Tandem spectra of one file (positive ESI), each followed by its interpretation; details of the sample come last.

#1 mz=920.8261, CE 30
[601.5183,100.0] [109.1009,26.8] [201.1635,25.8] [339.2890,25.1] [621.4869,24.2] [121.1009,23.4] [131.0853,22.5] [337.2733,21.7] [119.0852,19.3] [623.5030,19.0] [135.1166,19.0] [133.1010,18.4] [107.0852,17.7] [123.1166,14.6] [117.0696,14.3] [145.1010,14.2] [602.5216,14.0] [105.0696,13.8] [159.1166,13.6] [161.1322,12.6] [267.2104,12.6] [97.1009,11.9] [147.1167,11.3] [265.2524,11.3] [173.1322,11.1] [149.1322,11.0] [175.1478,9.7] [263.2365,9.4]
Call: Small ions: 135.1166 C10H15+, 133.1010 C10H13+, 131.0853 C10H11+, 123.1166 C9H15+, 121.1009 C9H13+, 119.0852 C9H11+, 109.1009 C8H13+, 107.0852 C8H11+. Formula: undetermined. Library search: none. The spectrum may be mixed. tR 20.4 min.

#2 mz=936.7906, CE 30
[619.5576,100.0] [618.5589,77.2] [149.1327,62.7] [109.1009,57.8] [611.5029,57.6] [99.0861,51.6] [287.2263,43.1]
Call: Ion formula probably C60H104NO6+. What was isolated is the M+2 isotope of that ion. (p = 0.79) The spectrum may be mixed. tR 20.4 min.

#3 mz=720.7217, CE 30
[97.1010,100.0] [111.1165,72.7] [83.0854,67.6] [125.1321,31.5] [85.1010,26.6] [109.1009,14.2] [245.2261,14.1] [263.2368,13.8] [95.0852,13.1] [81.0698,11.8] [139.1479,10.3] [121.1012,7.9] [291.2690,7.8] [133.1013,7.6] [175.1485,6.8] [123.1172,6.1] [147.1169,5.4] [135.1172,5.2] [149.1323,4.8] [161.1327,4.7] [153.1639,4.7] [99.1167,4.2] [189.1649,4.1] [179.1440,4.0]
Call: Probably Cer 47:0;O3, C47H95NO4, as [M+H-H2O]+. A better scan would help confirm this. (p = 0.71) The spectrum may be mixed. tR 20.4 min.

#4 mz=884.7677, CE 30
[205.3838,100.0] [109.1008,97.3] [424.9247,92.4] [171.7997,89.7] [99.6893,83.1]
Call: Ion formula probably C56H102NO6+. A better scan would help confirm this. Much of the strong signal is not assigned to this ion. tR 20.4 min.

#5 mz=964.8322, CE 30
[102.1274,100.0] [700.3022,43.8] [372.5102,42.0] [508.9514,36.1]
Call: Composition C62H110NO6+; not identified further. Much of the strong signal is not assigned to this ion. tR 20.4 min.

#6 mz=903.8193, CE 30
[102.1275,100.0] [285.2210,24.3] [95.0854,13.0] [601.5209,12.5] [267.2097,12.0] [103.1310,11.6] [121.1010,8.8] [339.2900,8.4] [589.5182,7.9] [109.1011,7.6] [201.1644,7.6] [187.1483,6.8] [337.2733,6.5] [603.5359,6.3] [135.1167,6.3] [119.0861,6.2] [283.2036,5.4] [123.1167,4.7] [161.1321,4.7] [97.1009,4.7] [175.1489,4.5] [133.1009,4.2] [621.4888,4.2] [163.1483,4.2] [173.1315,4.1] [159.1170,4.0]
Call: Ion formula probably C57H108NO6+. What was isolated is the M+1 isotope of that ion. (p = 0.90). tR 20.4 min.

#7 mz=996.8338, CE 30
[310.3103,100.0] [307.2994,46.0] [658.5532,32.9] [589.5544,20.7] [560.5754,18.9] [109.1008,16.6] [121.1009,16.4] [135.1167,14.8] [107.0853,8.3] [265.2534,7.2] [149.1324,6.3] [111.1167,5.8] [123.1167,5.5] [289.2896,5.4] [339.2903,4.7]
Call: [M+H]+ of C59H114NO8P; a weak lead is CCCCCCC=CCCCCCCCC(=O)OC(COCCCCCCCCCCC=CCCCCCCCC)COP(=O)(O)OCCNC(=O)CCCCCCCCCCCCCCCCC or something close to it. Likely class: Glycerophospholipids. (p = 0.51). tR 20.4 min.

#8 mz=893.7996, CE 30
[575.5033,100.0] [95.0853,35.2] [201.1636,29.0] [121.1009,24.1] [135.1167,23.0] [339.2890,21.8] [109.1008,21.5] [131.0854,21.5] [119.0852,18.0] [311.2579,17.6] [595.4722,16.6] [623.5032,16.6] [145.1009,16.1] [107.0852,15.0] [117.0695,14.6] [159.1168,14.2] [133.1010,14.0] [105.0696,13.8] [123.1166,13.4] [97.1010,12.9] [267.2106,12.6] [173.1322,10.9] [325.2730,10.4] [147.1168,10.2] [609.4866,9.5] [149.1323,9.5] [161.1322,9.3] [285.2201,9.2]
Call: [M+NH4]+ of C55H102O7; a weak lead is CCCCCC=CCC=CCCCCCCCC(=O)OC(CO)COC(=O)CCCCCC(CCCCCCCCCCC)OC(=O)CCCCCCCCCCCCCCC or something close to it. What was isolated is the M+1 isotope of that ion. (p = 0.51). tR 20.4 min.

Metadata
Organism or sample type: Caenorhabditis elegans
Acquired on: Thermo Orbitrap ID-X Tribrid
Run details: time: day 1 adult; genotype: wild type; material: whole worms (day 1 adults); method: positive mode lipidomics, C18; medium: NGM plates with OP50, 51 mM NaCl; sample source: C.Elegans tissue
Data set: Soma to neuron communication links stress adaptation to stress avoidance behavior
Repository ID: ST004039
